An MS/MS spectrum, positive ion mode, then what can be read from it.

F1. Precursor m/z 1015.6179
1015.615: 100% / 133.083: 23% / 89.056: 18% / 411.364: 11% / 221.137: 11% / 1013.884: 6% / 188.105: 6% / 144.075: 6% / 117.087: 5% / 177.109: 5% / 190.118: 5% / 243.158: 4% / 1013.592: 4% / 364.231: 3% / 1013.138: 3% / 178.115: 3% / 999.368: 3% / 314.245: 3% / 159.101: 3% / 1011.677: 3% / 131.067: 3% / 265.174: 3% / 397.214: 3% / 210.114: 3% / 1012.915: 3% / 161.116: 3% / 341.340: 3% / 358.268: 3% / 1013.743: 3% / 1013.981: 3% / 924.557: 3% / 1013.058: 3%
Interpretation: Precursor loses C3H9NO2 to 924.557. Low-mass fragments fit 144.075 C5H10N3O2+. Formula: undetermined. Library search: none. Elutes at 5.3 min.

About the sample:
Organism or sample type: Homo sapiens
Acquired on: maXis
Study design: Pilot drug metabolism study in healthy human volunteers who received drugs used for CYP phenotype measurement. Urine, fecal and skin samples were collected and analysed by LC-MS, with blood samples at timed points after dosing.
Clinical group: healthy
Material: skin
Project: DrugMetabolism
